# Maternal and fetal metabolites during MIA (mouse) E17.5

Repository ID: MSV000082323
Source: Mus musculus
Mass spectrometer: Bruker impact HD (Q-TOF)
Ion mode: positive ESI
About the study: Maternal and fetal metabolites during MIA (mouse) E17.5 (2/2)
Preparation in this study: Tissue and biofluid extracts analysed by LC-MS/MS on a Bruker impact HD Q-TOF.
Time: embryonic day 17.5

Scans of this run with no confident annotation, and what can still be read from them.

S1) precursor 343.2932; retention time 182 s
'343.2971' '34' C19H39N2O3+ precursor
'292.2144' '3'
'283.1035' '4'
'283.0442' '3'
'257.0648' '4'
'241.2344' '22'
'240.2317' '100' C15H30NO+
'183.1534' '3'
'166.9825' '4'
'85.0259' '4'
Assignment: Ion formula C19H39N2O3+; adduct and structure open. Likely class: Carboxylic acids and derivatives. This scan alone may not settle the call. Confidence 0.98.

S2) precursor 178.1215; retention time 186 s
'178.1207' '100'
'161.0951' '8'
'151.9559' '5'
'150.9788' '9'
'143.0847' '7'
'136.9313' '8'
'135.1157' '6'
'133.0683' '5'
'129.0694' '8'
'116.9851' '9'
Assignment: Tentative composition C11H16NO+. This scan alone may not settle the call.

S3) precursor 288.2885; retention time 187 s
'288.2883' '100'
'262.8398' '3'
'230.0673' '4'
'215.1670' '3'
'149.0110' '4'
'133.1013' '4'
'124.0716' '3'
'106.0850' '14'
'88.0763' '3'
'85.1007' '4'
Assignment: Tentative composition C17H38NO2+.

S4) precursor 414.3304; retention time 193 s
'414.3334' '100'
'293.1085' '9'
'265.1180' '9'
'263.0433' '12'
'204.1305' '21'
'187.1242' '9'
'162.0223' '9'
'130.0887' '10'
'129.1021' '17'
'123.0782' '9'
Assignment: Fragments with one fitting formula: 129.1021 C6H13N2O+. Formula: undetermined. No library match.

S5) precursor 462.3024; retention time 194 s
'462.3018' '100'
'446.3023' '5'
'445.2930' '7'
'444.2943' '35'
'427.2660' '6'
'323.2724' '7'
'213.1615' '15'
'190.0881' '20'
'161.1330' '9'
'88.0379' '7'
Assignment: Formula: undetermined. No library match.

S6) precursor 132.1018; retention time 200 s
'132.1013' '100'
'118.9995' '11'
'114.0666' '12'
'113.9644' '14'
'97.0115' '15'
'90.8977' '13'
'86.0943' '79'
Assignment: Ion formula C6H14NO2+; adduct and structure open. This scan alone may not settle the call.

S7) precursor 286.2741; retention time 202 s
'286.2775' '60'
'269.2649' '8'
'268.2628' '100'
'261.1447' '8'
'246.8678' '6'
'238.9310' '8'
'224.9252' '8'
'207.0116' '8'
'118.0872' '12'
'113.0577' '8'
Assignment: Neutral losses: H2O to 268.2628. Tentative formulas, best first: C17H36NO2+, score 0.32. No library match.

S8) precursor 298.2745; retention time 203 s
'298.2766' '10' C18H36NO2+ precursor
'287.0019' '10'
'281.2626' '16'
'280.2623' '100' C18H34NO+ (loss of H2O)
'250.2590' '9'
'187.9976' '6'
'183.0313' '7'
'141.1303' '7'
'138.1337' '6'
'105.0676' '7'
Assignment: Tentative composition C18H36NO2+. Confidence 0.55.
Chance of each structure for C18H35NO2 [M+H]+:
- Cassine, CC(=O)CCCCCCCCCCC1CCC(O)C(C)N1 (0.10)
- none of these (0.90)

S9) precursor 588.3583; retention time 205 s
'588.3566' '100' C27H50N5O9+ precursor
'571.3495' '44'
'570.3483' '74' C27H48N5O8+ (loss of H2O)
'553.3210' '16' C27H45N4O8+ (loss of H2O + NH3)
'483.3191' '36'
'465.3084' '26'
'321.1380' '17'
'304.1086' '20' C6H18N5O9+
'234.1056' '22'
'216.0962' '69' C8H14N3O4+
Assignment: C27H50N5O9+; most likely C27H49N5O9 as [M+H]+. No structure assigned. This scan alone may not settle the call. Confidence 0.74.

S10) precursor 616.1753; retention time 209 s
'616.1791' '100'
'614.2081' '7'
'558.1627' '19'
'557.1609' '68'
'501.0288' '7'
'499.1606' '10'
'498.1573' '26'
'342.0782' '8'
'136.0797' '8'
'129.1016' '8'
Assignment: Fragments with one fitting formula: 129.1016 C6H13N2O+. Formula: undetermined. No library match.

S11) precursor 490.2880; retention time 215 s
'490.2899' '100' C22H46NNaO7P+ precursor
'487.7822' '7'
'487.2844' '6'
'432.2119' '10' C18H36NNaO7P+ (loss of C4H10)
'431.2146' '55' C19H37NaO7P+ (loss of C3H9N)
'285.2424' '10' C17H33O3+
'184.0718' '3'
'146.9799' '7'
'104.1068' '23' C5H14NO+
'86.0953' '4' C5H12N+
Assignment: A weak lead: LPC 14:0, C22H46NO7P, [M+Na]+. Confidence 0.66.

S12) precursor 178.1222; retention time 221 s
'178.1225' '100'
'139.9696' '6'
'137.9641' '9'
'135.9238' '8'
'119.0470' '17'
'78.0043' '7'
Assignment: Tentative composition C11H16NO+.

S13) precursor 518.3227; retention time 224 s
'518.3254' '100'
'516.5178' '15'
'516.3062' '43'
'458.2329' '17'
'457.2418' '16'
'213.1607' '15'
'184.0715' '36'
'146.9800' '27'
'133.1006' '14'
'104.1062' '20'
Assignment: Tentative composition C26H49NO7P+.

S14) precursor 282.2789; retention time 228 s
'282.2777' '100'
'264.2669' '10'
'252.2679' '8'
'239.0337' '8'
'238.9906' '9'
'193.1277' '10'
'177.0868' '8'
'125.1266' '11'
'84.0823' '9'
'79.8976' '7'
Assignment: C18H36NO+; most likely C18H35NO as [M+H]+. No structure assigned.

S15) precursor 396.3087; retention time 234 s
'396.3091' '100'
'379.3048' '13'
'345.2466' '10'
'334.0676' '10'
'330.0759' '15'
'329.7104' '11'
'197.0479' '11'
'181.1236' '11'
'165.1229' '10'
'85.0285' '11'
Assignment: Tentative composition C23H42NO4+. This scan alone may not settle the call.

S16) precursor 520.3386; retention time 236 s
'520.3411' '38' C26H51NO7P+ precursor
'433.9335' '6'
'412.7438' '5'
'354.1729' '5'
'211.1270' '5'
'185.0760' '8'
'184.0731' '100' C5H15NO4P+
'133.1014' '6' C10H13+
'124.9991' '12' C2H6O4P+
'86.0890' '5'
Assignment: A weak lead: LPC 18:2, C26H50NO7P, [M+H]+. Confidence 0.58.

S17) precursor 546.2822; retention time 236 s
'546.2740' '10'
'544.3390' '53'
'362.2745' '5'
'361.2788' '23'
'186.0755' '6'
'185.0766' '12'
'184.0727' '100' C5H15NO4P+
'124.9991' '9' C2H6O4P+
'121.0981' '4'
'115.9607' '5'
Assignment: A weak lead: LPC 18:5;O2, C26H44NO9P, [M+H]+. Confidence 0.51.

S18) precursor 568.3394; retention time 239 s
'568.3417' '45' C30H51NO7P+ precursor
'385.2707' '19'
'293.2217' '3'
'185.0743' '11'
'184.0727' '100' C5H15NO4P+
'124.9987' '8' C2H6O4P+
Assignment: A weak lead: LPC 22:6, C30H50NO7P, [M+H]+. This scan alone may not settle the call. Confidence 0.69.

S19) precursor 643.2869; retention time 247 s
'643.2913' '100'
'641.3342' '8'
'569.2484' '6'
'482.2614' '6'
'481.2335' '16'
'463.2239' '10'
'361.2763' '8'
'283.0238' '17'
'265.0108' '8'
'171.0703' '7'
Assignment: Neutral losses: C6H10O5 to 481.2335, C6H12O6 to 463.2239. Formula: undetermined. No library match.

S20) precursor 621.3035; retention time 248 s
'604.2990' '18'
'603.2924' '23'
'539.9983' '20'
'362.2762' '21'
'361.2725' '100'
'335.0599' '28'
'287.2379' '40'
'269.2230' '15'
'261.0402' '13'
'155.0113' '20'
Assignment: Ion formula C29H50O12P+; adduct and structure open. This scan alone may not settle the call.

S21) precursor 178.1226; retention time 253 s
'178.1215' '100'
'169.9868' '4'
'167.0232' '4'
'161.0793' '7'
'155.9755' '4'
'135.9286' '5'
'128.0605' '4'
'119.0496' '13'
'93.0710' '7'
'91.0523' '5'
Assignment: Ion formula C11H16NO+; adduct and structure open.

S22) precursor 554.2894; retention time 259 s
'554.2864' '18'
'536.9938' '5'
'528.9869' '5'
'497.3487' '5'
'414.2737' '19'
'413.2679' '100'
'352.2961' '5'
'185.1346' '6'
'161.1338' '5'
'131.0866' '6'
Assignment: Neutral losses: C2H8NO4P to 413.2679. Tentative formulas, best first: C27H44N3O7S+, score 0.08. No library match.

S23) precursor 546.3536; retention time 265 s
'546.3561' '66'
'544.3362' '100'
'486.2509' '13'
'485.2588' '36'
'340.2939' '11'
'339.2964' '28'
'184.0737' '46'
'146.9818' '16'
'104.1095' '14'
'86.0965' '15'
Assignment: Tentative composition C28H53NO7P+.

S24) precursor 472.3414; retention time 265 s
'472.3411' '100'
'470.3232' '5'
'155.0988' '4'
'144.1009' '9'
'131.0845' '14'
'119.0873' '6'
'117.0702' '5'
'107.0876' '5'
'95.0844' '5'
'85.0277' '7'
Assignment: Tentative composition C29H46NO4+.

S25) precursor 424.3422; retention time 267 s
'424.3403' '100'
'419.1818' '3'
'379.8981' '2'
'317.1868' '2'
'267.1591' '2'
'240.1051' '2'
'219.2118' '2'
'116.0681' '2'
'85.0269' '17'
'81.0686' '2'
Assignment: Ion formula C25H46NO4+; adduct and structure open.

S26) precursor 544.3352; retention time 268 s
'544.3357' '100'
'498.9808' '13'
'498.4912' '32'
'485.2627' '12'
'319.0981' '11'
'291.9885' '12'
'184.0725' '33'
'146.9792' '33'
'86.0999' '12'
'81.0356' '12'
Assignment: Tentative composition C26H52NNaO7P+. This scan alone may not settle the call.

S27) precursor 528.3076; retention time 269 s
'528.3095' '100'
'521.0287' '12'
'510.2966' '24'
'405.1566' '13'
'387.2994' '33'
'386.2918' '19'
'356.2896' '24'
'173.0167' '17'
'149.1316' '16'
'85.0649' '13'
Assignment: Tentative composition C27H47NO7P+. This scan alone may not settle the call.

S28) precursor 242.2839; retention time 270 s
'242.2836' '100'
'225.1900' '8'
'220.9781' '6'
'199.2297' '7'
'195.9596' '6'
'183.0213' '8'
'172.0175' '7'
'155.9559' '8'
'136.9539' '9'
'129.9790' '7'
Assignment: Tentative composition C16H36N+.

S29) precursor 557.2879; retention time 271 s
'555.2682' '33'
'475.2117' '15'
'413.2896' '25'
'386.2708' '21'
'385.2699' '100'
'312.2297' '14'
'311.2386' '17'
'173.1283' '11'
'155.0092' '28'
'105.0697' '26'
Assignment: Fragments with one fitting formula: 173.1283 C8H17N2O2+, 105.0697 C8H9+. Formula: undetermined. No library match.

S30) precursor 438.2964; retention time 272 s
'438.2983' '100' C21H45NO6P+ precursor
'436.3498' '4'
'420.2935' '9'
'395.2561' '4' C19H40O6P+ (loss of C2H5N)
'341.0711' '4'
'298.7980' '4'
'284.2895' '12'
'267.2912' '14'
'266.2842' '39' C18H36N+
'227.0566' '4'
Assignment: A weak lead: LPE O-16:1, C21H44NO6P, [M+H]+. Confidence 0.57.
